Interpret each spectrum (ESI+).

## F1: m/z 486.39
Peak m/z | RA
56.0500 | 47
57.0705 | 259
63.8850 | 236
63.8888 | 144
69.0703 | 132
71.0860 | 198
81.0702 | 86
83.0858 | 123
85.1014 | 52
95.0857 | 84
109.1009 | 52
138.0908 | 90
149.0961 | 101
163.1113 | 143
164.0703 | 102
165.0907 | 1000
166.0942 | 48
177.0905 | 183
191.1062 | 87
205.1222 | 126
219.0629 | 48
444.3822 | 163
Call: Small ions: 149.0961 C10H13O+, 109.1009 C8H13+, 95.0857 C7H11+, 85.1014 C6H13+, 83.0858 C6H11+, 81.0702 C6H9+, 71.0860 C5H11+, 69.0703 C5H9+, 57.0705 C4H9+. tR 575 s.

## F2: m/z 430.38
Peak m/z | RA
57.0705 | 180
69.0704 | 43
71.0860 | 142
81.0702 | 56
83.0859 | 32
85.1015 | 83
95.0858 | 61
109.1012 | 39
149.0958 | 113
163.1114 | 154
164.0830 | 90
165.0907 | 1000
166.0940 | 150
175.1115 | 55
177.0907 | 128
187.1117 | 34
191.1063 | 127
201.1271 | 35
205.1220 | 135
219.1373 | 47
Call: Small ions: 95.0858 C7H11+, 85.1015 C6H13+, 81.0702 C6H9+, 71.0860 C5H11+, 57.0705 C4H9+. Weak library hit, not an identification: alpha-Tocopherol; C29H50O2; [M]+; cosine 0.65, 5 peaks. tR 575 s.

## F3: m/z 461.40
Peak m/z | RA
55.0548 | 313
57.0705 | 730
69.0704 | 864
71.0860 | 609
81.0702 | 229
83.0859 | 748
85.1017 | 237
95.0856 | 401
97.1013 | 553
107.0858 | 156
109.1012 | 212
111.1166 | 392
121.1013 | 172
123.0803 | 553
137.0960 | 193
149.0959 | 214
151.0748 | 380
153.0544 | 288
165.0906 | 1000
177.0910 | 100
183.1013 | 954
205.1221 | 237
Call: Small ions: 137.0960 C9H13O+, 123.0803 C8H11O+, 111.1166 C8H15+, 109.1012 C8H13+, 107.0858 C8H11+, 97.1013 C7H13+, 95.0856 C7H11+, 85.1017 C6H13+, 83.0859 C6H11+, 81.0702 C6H9+, 71.0860 C5H11+, 69.0704 C5H9+, 57.0705 C4H9+, 55.0548 C4H7+. tR 575 s.

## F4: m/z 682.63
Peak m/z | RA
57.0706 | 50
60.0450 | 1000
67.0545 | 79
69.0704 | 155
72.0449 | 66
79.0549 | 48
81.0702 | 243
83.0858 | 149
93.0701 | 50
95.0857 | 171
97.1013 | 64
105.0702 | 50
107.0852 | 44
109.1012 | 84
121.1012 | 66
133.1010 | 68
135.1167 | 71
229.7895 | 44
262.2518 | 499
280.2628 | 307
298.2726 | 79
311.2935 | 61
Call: Small ions: 109.1012 C8H13+, 97.1013 C7H13+, 95.0857 C7H11+, 93.0701 C7H9+, 83.0858 C6H11+, 81.0702 C6H9+, 72.0449 C3H6NO+, 69.0704 C5H9+, 67.0545 C5H7+, 60.0450 C2H6NO+, 57.0706 C4H9+. tR 574 s.

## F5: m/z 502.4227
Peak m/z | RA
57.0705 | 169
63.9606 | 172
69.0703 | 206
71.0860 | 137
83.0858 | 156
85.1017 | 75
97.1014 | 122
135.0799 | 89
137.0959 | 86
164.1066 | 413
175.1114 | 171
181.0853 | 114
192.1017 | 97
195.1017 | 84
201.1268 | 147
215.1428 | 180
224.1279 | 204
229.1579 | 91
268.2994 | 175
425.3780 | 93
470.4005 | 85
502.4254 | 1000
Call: Small ions: 97.1014 C7H13+, 85.1017 C6H13+, 83.0858 C6H11+, 71.0860 C5H11+, 69.0703 C5H9+, 57.0705 C4H9+. tR 575 s.

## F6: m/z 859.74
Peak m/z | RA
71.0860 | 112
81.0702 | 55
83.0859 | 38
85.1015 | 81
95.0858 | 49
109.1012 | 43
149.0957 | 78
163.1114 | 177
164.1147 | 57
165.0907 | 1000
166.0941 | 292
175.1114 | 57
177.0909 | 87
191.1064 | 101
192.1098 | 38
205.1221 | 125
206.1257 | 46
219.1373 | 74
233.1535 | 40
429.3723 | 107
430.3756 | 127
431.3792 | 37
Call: Small ions: 85.1015 C6H13+, 81.0702 C6H9+, 71.0860 C5H11+. tR 575 s.

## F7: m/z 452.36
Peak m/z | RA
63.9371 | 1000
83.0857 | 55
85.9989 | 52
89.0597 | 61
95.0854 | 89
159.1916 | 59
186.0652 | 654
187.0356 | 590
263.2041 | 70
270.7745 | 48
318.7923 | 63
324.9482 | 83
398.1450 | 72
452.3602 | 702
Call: Small ions: 95.0854 C7H11+, 89.0597 C4H9O2+, 83.0857 C6H11+. tR 574 s.

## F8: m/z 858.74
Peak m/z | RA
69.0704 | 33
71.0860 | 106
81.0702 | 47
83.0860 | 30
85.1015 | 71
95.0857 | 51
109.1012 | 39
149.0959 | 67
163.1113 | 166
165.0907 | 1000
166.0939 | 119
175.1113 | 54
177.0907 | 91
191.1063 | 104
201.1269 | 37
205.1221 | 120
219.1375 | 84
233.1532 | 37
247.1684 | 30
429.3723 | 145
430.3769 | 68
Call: Small ions: 95.0857 C7H11+, 85.1015 C6H13+, 71.0860 C5H11+. tR 574 s.

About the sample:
Sample origin: Euphorbiaceae
MS platform: Q-Exactive Plus
Study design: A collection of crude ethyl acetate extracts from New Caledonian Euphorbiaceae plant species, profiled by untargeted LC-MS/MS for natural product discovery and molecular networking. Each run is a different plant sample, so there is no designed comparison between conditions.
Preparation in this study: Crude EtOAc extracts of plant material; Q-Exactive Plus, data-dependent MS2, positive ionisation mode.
Extract: ethyl acetate
Material: plant crude extract
Method: Q-Exactive Plus, ddMS2, positive mode
Setting: New Caledonia
Title: New Caledonian Euphorbiaceae part1
